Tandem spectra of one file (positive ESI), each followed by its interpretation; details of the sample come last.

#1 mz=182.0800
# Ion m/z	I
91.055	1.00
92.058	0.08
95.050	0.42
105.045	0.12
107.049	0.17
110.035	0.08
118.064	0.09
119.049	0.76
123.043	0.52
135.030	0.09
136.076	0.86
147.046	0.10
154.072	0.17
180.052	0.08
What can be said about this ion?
Losses from the precursor: CH2O2 to 136.076. Fragments with one fitting formula: 136.076 C8H10NO+, 110.035 C4H4N3O+, 107.049 C7H7O+, 105.045 C6H5N2+, 95.050 C6H7O+, 91.055 C7H7+. Possible markers: 136.076 (tyrosine immonium), 91.055 (benzyl or tropylium). tR 0.4 min.

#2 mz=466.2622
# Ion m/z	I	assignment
105.070	0.53	C8H9+
117.070	0.51	C9H9+
119.086	0.94	C9H11+
122.027	0.67	C3H8NO2S+
129.069	0.62	C10H9+
131.086	0.96	C10H11+
133.100	0.68	C10H13+
143.086	0.62	C11H11+
145.101	0.90	C11H13+
147.080	0.48	C10H11O+
147.116	1.00	C11H15+
157.101	0.53	C12H13+
171.117	0.65	C13H15+
189.128	0.49	C13H17O+
Identity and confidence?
Ion formula probably C25H40NO5S+. tR 5.7 min.

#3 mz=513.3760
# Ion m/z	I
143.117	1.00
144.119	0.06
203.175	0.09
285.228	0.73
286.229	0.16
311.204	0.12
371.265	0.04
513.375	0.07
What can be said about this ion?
No confident match or formula. tR 5.7 min.

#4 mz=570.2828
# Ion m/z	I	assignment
88.040	0.23	C3H6NO2+
93.071	0.10	C7H9+
98.985	0.21	H4O4P+
106.051	0.12	C3H8NO3+
119.086	0.11	C9H11+
131.086	0.15	C10H11+
145.100	0.15	C11H13+
155.010	0.14	C3H8O5P+
159.116	0.11	C12H15+
173.021	0.28	C3H10O6P+
184.073	0.45
385.274	1.00	C25H37O3+ (C3H8NO6P lost)
386.277	0.26
398.270	0.11	C25H36NO3+ (C3H9O6P lost)
Identity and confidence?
Probably LPS 22:6, C28H44NO9P, as [M+H]+. tR 6.7 min.

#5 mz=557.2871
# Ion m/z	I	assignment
93.070	0.12	C7H9+
98.984	0.31	H4O4P+
105.069	0.11	C8H9+
119.087	0.12
121.101	0.13	C9H13+
131.086	0.26	C10H11+
133.100	0.16
143.084	0.13	C11H11+
145.100	0.18	C11H13+
155.012	0.38
159.117	0.14	C12H15+
173.021	0.30	C3H10O6P+
385.274	1.00	C25H37O3+ (C3H9O6P lost)
386.275	0.28
Which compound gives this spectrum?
Tentatively the lipid LPG 22:6 (C28H45O9P, [M+H]+). tR 6.9 min.

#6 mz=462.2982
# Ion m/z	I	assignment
131.001	0.06
155.009	0.16
290.283	1.00	C20H36N+ (C3H9O6P lost)
291.289	0.30
308.295	0.35	C20H38NO+ (C3H7O5P lost)
309.301	0.16
353.198	0.05
388.255	0.12
389.265	0.07
444.289	0.12	C23H43NO5P+ (H2O lost)
462.300	0.22	precursor
Annotation?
Ion formula probably C23H45NO6P+. Another ion of the same compound would help confirm this. tR 6.9 min.

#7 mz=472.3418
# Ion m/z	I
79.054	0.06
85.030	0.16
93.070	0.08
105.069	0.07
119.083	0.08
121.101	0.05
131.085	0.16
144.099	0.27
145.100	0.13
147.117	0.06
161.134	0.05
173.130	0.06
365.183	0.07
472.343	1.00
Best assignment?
Fragments with one fitting formula: 147.117 C11H15+, 131.085 C10H11+, 121.101 C9H13+, 93.070 C7H9+, 79.054 C6H7+. tR 7.1 min.

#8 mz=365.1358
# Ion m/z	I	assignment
91.055	0.04	C7H7+
105.034	0.07	C7H5O+
131.086	0.04	C10H11+
133.101	0.06	C10H13+
134.094	0.04
174.129	0.05
175.140	0.05
243.097	0.05
251.200	0.04
365.135	1.00	precursor
What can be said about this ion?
Ion formula probably C20H22NaO5+. tR 7.3 min.

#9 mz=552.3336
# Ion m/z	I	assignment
128.108	0.06
155.013	0.07
173.021	0.16	C3H10O6P+
184.073	1.00
293.296	0.06
367.320	0.50	C23H43O3+ (C3H8NO6P lost)
368.327	0.15
369.320	0.06
380.318	0.08
478.337	0.06
Identity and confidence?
Tentatively the lipid LPS 20:1 (C26H50NO9P, [M+H]+). tR 7.7 min.

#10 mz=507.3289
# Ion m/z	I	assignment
367.288	0.04
367.322	0.16	C23H43O3+ (C4H5NaO4 lost)
421.221	0.04	C21H34NaO7+ (C6H14 lost)
507.329	1.00	precursor
Best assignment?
Ion C27H48NaO7+, likely [M+Na]+ of C27H48O7; structure open. Another ion of the same compound would help confirm this. tR 7.7 min.

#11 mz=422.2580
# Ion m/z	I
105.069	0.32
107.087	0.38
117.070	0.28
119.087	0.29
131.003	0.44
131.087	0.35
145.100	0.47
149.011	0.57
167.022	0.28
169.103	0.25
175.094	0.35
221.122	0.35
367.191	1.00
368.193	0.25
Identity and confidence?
Fragments with one fitting formula: 117.070 C9H9+, 105.069 C8H9+. tR 8.1 min.

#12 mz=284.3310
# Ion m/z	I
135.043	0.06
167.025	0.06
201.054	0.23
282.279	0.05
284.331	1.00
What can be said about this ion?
Ion formula probably C19H42N+. tR 8.1 min.

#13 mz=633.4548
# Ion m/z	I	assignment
243.149	0.03
264.269	0.02
304.259	0.03
353.265	0.11	C19H38NaO4+
354.270	0.02
633.455	1.00	precursor
What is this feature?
Ion C32H66NaO10+, likely [M+Na]+ of C32H66O10; structure open. Another ion of the same compound would help confirm this. tR 8.5 min.

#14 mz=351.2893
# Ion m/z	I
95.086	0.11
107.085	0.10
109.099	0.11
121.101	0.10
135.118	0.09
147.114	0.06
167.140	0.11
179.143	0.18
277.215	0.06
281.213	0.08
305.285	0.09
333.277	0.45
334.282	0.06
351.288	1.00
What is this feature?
Composition C22H39O3+; not identified further. A better scan would help confirm this. tR 9.2 min.

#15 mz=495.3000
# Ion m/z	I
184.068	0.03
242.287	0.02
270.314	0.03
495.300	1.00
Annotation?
Composition C29H45NaO3P+; not identified further. Another ion of the same compound would help confirm this. tR 9.8 min.

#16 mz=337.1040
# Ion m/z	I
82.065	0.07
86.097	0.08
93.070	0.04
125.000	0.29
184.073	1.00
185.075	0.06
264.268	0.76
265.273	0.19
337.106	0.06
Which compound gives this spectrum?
Fragments with one fitting formula: 86.097 C5H12N+, 82.065 C5H8N+. tR 9.9 min.

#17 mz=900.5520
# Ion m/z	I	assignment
146.981	0.46	C2H5NaO4P+
184.071	0.14
695.502	0.24
696.499	0.09
717.486	0.99
718.490	0.64
719.491	0.17
841.476	0.83	C49H71NaO8P+ (C3H9N lost)
842.484	0.53	C49H72NaO8P+•
843.497	0.09
896.739	0.09
897.751	0.32
898.756	0.19
900.550	1.00	precursor
Best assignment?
Probably PC 44:12, C52H80NO8P, as [M+Na]+. tR 10.3 min.

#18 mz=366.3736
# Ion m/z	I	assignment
83.086	0.34	C6H11+
95.086	0.39	C7H11+
97.101	0.60	C7H13+
100.077	0.42
114.091	0.50	C6H12NO+
121.102	0.45	C9H13+
125.095	0.40	C8H13O+
128.106	0.48
135.116	0.59	C10H15+
142.123	0.35	C8H16NO+
144.138	0.64	C8H18NO+
149.132	0.38	C11H17+
331.337	0.36	C24H43+ (H2O + NH3 lost)
366.374	1.00	precursor
What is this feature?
Tentatively the lipid FA 24:1 amide (C24H47NO, [M+H]+). tR 10.3 min.

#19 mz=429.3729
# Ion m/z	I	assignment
135.078	0.05
149.095	0.16	C10H13O+
163.110	0.17
165.091	1.00	C10H13O2+
166.093	0.13
175.113	0.05
177.091	0.23	C11H13O2+
191.106	0.19	C12H15O2+
201.132	0.06
205.122	0.19	C13H17O2+
219.137	0.07
233.151	0.06
289.215	0.04	C19H29O2+ (C10H20 lost)
429.375	0.22	precursor
Best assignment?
Composition C29H49O2+; not identified further. A better scan would help confirm this. tR 10.7 min.
Possible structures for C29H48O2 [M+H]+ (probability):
- 0.30 C=C(C)CCCC(C)CCCC(C)CCCC1(C)CCc2c(C)c(O)c(C)c(C)c2O1
- 0.03 C=C(C)C(CCC(C)CCCC(C)C)CCC1(C)CCc2c(C)c(O)c(C)c(C)c2O1
- 0.67 not listed

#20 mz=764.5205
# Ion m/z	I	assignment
95.086	0.05	C7H11+
146.982	0.08
184.072	0.10
239.234	0.07
313.274	0.05	C19H37O3+
385.278	0.04
623.503	1.00	C41H67O4+ (C2H8NO4P lost)
624.510	0.42	C37H71NO4P+ (C6H4O4 lost)
625.507	0.13
707.499	0.09	C41H72O7P+ (C2H3NO lost)
What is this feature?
Composition C43H75NO8P+; not identified further. A better scan would help confirm this. tR 11.7 min.

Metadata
Source given for the study: food metagenome
Instrument: maXis
Sample: treatment: raw; extract: ethanol; method: C18 RP-UHPLC, positive polarity, Bruker maXis Impact; material: xxs trout (fins 16)
Study: GFOP - Food - Plate5 meat
Keywords: Global FoodOmics, food, metabolome, meat, raw, microbiome
Accession: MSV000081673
